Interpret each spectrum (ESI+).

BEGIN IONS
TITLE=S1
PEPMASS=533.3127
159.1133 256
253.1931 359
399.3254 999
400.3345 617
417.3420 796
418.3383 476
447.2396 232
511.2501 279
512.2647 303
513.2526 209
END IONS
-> Tentative composition C27H49O8S+. Retention 6.4 min.

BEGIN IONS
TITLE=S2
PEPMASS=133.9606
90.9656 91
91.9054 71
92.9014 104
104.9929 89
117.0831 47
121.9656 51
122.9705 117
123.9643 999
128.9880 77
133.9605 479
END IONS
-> Reads as inorganic or metal-containing ion. Retention 6.9 min.

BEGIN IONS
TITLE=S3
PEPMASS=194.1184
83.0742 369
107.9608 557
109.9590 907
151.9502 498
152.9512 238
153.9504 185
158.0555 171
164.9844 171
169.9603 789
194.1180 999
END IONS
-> Tentative composition C11H16NO2+. This scan alone may not settle the call. Some main peaks are unassigned, so the spectrum may be mixed. Retention 6.7 min.

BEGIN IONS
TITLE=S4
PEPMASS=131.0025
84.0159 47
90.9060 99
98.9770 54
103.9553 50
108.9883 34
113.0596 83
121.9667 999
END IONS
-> Reads as inorganic or metal-containing ion. Retention 6.9 min.

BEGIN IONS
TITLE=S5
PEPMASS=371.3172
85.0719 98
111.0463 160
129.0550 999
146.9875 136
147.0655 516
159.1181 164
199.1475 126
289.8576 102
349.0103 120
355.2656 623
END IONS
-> Tentative composition C22H43O4+. This scan alone may not settle the call. Retention 6.4 min.
Peaks:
- 129.0550: C6H9O3+
- 147.0655: C6H11O4+
- 159.1181: C12H15+

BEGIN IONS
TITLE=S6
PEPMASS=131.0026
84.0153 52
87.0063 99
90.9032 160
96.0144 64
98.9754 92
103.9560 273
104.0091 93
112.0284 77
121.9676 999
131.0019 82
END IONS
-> Reads as inorganic or metal-containing ion. Retention 6.5 min.

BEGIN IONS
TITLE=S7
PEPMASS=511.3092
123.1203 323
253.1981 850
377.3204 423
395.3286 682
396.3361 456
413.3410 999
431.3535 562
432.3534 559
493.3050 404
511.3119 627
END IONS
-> The ion is C28H47O6S+. Retention 6.8 min.

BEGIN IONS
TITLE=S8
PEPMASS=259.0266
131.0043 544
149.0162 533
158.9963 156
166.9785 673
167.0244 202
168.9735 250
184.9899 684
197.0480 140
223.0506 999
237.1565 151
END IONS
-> Tentative composition C13H8ClN2O2+. Retention 6.8 min.
Peaks:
- 149.0162: C9H6Cl+ loss of C4H2N2O2
- 158.9963: C5H4ClN2O2+ loss of C8H4
- 197.0480: C12H7NO2+•
- 223.0506: C13H7N2O2+ loss of HCl

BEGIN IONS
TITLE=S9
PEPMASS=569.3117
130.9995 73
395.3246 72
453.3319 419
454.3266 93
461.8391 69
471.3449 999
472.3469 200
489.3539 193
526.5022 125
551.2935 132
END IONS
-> Tentative composition C28H50NaO8S+. This scan alone may not settle the call. Retention 6.8 min.

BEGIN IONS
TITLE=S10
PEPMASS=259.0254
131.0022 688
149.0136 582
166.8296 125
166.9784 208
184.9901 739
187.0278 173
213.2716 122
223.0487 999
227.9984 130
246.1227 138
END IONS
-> Losses from the precursor: HCl to 223.0487. Retention 6.9 min.

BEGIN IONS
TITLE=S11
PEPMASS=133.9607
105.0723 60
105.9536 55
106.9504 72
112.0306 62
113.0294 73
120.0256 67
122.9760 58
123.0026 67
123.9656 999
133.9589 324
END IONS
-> Reads as inorganic or metal-containing ion. This scan alone may not settle the call. Retention 6.8 min.

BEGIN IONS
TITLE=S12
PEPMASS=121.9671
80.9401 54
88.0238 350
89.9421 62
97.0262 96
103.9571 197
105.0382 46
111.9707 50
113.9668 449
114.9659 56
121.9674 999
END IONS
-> Reads as inorganic or metal-containing ion. Retention 6.6 min.

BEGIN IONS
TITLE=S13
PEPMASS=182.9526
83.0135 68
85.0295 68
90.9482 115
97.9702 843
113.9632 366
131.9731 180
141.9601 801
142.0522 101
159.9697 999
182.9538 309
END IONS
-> Reads as inorganic or metal-containing ion. Retention 6.6 min.

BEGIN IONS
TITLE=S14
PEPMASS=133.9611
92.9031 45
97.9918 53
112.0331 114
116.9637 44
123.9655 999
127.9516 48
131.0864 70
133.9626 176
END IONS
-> Reads as inorganic or metal-containing ion. This scan alone may not settle the call. Retention 6.7 min.

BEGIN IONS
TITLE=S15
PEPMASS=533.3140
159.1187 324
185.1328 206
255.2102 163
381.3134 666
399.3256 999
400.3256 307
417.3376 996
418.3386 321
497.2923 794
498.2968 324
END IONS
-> The ion is C27H49O8S+. Retention 6.4 min.

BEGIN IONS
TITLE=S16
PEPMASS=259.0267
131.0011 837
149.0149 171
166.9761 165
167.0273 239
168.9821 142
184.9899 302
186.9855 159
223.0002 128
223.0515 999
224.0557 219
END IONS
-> Tentative composition C13H8ClN2O2+. Retention 6.6 min.

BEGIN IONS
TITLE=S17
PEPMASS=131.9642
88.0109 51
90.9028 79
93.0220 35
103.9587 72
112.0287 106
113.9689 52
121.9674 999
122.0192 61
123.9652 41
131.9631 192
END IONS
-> Reads as inorganic or metal-containing ion. Retention 6.6 min.

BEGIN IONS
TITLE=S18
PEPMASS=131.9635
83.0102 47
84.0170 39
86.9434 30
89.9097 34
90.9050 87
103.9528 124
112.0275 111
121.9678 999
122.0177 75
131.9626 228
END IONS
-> Reads as inorganic or metal-containing ion. This scan alone may not settle the call. Retention 6.5 min.

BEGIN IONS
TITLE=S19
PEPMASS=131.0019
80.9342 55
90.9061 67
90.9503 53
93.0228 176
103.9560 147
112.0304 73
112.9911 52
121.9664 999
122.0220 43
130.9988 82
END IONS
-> Reads as inorganic or metal-containing ion. Retention 6.4 min.

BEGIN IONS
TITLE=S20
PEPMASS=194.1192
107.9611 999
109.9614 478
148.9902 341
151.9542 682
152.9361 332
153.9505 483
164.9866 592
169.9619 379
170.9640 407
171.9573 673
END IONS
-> Reads as inorganic or metal-containing ion. Retention 6.8 min.

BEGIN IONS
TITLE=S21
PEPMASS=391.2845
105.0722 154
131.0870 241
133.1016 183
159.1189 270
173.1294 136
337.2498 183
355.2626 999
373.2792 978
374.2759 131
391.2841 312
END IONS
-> The ion is C24H39O4+. Retention 6.4 min.

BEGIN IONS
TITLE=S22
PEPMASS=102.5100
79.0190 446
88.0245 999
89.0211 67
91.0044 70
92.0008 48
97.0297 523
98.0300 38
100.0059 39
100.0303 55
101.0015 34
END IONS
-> Unknown. Retention 6.8 min.

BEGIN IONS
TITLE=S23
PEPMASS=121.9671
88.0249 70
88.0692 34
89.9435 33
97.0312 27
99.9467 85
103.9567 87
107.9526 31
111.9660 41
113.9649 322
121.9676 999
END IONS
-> Reads as inorganic or metal-containing ion. Retention 6.6 min.

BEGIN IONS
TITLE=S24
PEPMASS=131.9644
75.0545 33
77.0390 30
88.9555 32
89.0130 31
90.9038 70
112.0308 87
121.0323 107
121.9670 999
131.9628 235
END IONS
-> Reads as inorganic or metal-containing ion. Retention 6.6 min.

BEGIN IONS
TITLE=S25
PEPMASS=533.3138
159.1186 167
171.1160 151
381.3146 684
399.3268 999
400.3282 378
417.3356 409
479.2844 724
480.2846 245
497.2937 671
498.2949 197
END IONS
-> The ion is C27H49O8S+. Retention 6.5 min.

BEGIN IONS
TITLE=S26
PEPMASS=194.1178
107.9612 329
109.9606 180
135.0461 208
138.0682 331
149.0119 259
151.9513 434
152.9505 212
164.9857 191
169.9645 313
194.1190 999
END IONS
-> Tentative composition C11H16NO2+. Some main peaks are unassigned, so the spectrum may be mixed. Retention 6.8 min.

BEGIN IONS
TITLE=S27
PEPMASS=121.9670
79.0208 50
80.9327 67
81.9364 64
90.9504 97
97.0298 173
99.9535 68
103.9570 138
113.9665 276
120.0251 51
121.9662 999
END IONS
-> Reads as inorganic or metal-containing ion. Retention 6.6 min.

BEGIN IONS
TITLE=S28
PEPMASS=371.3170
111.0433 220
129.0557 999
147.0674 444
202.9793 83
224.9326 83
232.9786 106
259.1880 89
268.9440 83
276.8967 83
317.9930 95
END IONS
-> Tentative composition C22H43O4+. Retention 6.5 min.
Peaks:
- 129.0557: C6H9O3+

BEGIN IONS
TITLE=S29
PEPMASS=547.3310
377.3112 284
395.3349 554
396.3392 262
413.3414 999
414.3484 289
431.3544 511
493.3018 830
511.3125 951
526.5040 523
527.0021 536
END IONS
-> Tentative composition C28H51O8S+. Retention 6.8 min.

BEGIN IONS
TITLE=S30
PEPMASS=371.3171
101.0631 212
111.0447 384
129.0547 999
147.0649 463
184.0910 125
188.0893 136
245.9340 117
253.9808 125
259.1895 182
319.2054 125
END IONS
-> Tentative composition C22H43O4+. Retention 6.5 min.
Peaks:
- 111.0447: C6H7O2+
- 129.0547: C6H9O3+
- 147.0649: C6H11O4+

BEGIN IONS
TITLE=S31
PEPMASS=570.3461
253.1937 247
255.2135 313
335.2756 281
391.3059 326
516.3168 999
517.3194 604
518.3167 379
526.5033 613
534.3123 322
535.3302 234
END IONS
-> Tentative composition C30H52NO7S+. Retention 6.7 min.

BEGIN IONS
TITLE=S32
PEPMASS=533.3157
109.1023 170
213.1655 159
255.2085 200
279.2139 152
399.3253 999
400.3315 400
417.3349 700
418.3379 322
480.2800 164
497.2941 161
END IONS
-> Ion C27H49O8S+, likely [M+H]+ of C27H48O8S; structure open. Retention 6.4 min.

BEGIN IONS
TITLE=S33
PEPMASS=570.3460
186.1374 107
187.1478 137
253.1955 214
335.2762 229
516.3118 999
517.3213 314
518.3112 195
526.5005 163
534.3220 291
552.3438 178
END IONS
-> Tentative composition C30H52NO7S+. Retention 6.6 min.
Peaks:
- 187.1478: C14H19+
- 253.1955: C19H25+
- 335.2762: C22H39S+
- 516.3118: C27H48O7S+•
- 517.3213: C27H49O7S+ loss of C3H3N
- 518.3112: C30H46O5S+•

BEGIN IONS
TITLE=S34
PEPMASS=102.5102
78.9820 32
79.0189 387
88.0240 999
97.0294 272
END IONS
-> Unknown. Retention 6.7 min.

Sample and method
Organism or sample type: Mus musculus
MS platform: maXis 4G
Study design: Plasma from portal vein and peripheral blood of germ-free and specific-pathogen-free mice was profiled to see how the gut microbiota shapes circulating metabolites such as bile acids. Each sample was run undiluted and at 10x dilution.
Setting: germ-free
Dose: 10x dilution
Material: portal vein blood plasma
Extract: methanol
Project: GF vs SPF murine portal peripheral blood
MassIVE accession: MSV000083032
